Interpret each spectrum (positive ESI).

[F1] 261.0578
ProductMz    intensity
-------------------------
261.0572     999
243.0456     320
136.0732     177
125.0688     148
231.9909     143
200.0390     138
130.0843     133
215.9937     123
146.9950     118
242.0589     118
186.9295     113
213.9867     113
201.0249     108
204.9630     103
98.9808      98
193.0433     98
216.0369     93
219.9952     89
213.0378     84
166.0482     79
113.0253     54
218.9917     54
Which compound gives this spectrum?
Losses from the precursor: H2O to 243.0456, CH3NO to 216.0369. Elutes at 0.4 min.

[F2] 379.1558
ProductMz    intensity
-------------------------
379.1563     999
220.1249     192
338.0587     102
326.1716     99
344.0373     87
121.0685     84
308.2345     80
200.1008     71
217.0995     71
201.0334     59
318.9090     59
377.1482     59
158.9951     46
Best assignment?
The ion is C14H28NaO10+. This ion alone may not settle the call. Elutes at 1.2 min.

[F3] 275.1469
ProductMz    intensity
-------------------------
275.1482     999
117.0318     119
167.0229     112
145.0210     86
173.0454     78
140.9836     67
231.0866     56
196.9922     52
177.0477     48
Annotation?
Best ion formula, uncertain: C16H20NO3+. The selected precursor is its M+1 isotope peak. Elutes at 1.7 min.

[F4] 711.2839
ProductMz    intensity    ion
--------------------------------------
367.1394     999          C18H23O8+
368.1420     570
263.1188     244
362.1931     171
537.1509     171          C23H30NaO13+
391.0799     167
646.0095     146
546.7224     141
369.0890     137
536.1304     137
314.0829     133
264.1259     116
503.9359     116
349.1497     111          C15H25O9+
522.0754     107
105.0137     103
474.0752     103
251.0210     94
493.1334     94           C21H26NaO12+
509.0352     90
564.0989     90
167.0727     86
Annotation?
The ion is C32H48NaO16+. This scan alone may not settle the call. Elutes at 1.9 min.

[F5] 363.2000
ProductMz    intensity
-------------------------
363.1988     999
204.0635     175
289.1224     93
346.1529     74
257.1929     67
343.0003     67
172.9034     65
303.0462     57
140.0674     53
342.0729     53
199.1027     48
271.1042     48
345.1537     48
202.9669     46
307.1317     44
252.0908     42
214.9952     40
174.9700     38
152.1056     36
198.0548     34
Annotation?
The ion is C15H32NaO8+. This ion alone may not settle the call. Elutes at 2.0 min.

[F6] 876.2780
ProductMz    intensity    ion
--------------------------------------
303.0876     999
551.1365     473          C25H27O14+
697.1853     352          C27H37O21+
195.0274     299          C9H7O5+
534.1247     261
346.0989     246          C10H20NO12+
633.1790     232
533.1271     227          C25H25O13+
304.0951     217          C19H14NO3+
261.0349     212
299.0830     203
153.0176     193          C7H5O4+
614.3586     183
529.1254     174
552.1454     174
450.1560     159
468.1388     159
105.0195     154
315.1039     154          C14H19O8+
382.0647     154
378.0592     150          C20H12NO7+
401.0621     150
What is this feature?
Best ion formula, uncertain: C37H50NO23+. Elutes at 2.5 min.

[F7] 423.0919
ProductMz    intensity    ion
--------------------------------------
423.0887     999          C17H20NaO11+ (precursor)
379.0996     160          C16H20NaO9+ (CO2 lost)
337.0910     42
380.1026     22
175.0337     15
153.0518     13           C6H10NaO3+
271.0405     10           C9H12NaO8+
231.0285     10           C12H7O5+
371.0588     10
399.0751     10
335.0549     10           C10H16NaO11+ (C7H4 lost)
95.0811      9
227.0509     9            C8H12NaO6+
381.4395     9
145.0168     8
245.0312     8
315.0102     8
403.2561     8
412.8689     8
333.0777     8
347.6948     8
375.1000     8
Which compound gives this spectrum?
C17H20NaO11+; most likely C17H20O11 as [M+Na]+. No structure assigned. This scan alone may not settle the call. Elutes at 2.5 min.

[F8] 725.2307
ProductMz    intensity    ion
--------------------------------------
419.1356     999
420.1313     230
361.0919     169          C18H17O8+
389.0807     153
404.1102     68
371.0757     60           C19H15O8+
421.1291     48
419.1941     47
127.0348     46
346.0602     46
386.1084     46
390.0887     42
Best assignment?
[M+H]+ of C33H40O18; a weak lead is Natsudaidain 3-(4-O-3-hydroxy-3-methylglutaroylglucoside), COc1ccc(-c2oc3c(OC)c(OC)c(OC)c(OC)c3c(=O)c2OC2OC(CO)C(OC(=O)CC(C)(O)CC(=O)O)C(O)C2O)cc1OC or something close to it. Class: Flavonoids. Elutes at 4.1 min.
Structure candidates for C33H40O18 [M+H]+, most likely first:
- 0.43 Natsudaidain 3-(4-O-3-hydroxy-3-methylglutaroylglucoside), COc1ccc(-c2oc3c(OC)c(OC)c(OC)c(OC)c3c(=O)c2OC2OC(CO)C(OC(=O)CC(C)(O)CC(=O)O)C(O)C2O)cc1OC
- 0.36 COc1ccc(-c2oc3c(OC)c(OC)c(OC)c(OC)c3c(=O)c2OC2OC(COC(=O)CC(C)(O)CC(=O)O)C(O)C(O)C2O)cc1OC
- 0.21 not listed

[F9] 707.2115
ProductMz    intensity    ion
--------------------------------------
365.1007     999
366.1133     212
350.0773     112
335.0639     88           C21H12NaO3+
366.0811     88
463.6749     82
383.1195     64           C14H23O12+
183.1098     60
378.8177     56
105.0730     51
384.1230     47
322.0276     41
640.7546     41
Annotation?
[2M+Na]+ of C19H18O6; a weak lead is 6-Demethoxytangeretin, COc1ccc(-c2cc(=O)c3c(OC)cc(OC)c(OC)c3o2)cc1 or something close to it. This ion alone may not settle the call. Elutes at 5.3 min.

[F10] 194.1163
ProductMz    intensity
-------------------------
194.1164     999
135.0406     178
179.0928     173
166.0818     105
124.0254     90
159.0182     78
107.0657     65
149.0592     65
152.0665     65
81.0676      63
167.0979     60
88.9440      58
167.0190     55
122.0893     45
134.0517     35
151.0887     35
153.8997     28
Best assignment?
The ion is C11H16NO2+. This scan alone may not settle the call. Elutes at 5.5 min.

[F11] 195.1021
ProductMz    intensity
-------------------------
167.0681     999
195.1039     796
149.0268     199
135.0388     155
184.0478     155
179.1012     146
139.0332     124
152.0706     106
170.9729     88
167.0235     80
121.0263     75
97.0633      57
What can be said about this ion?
Candidate ion formulas, none certain: C11H15O3+, score 0.18. Elutes at 6.0 min.

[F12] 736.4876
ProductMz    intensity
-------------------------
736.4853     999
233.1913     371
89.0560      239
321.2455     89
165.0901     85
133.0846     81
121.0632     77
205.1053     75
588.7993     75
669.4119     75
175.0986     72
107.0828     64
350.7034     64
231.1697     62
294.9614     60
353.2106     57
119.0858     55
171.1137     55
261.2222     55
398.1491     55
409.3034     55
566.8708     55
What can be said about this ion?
Small ions: 119.0858 C9H11+. Elutes at 8.2 min.

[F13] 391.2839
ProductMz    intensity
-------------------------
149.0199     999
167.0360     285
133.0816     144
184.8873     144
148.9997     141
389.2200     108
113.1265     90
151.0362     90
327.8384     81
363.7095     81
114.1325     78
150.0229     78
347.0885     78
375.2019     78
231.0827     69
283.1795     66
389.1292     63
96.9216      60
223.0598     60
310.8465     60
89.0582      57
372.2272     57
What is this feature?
C24H39O4+; most likely C24H38O4 as [M+H]+. No structure assigned. Some main peaks are unassigned, so the spectrum may be mixed. Elutes at 11.5 min.

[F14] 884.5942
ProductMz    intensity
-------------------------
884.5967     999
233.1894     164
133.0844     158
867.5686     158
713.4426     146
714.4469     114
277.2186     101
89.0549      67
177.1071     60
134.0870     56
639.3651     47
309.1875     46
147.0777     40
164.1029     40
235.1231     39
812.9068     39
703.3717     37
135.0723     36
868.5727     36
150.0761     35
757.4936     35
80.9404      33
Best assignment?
Losses from the precursor: NH3 to 867.5686. Elutes at 11.8 min.

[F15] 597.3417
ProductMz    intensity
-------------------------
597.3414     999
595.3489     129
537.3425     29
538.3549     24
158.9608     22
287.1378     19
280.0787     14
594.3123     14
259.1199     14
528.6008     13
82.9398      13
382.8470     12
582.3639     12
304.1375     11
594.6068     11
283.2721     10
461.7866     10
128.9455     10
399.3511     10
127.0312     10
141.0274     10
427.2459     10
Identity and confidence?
The ion is C30H54KO9+. This ion alone may not settle the call. Elutes at 13.7 min.

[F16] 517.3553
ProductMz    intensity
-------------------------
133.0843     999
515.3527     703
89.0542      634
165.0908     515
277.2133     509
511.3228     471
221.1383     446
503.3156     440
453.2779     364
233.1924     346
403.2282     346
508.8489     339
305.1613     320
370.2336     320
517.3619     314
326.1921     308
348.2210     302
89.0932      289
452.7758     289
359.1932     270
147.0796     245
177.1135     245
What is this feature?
Best ion formula, uncertain: C28H51O8+. The selected precursor is its M+2 isotope peak. Elutes at 14.1 min.

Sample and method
Organism: Citrus sinensis
Instrument: maXis 4G
Extract: ethanol (100%)
Material: leaf
Study: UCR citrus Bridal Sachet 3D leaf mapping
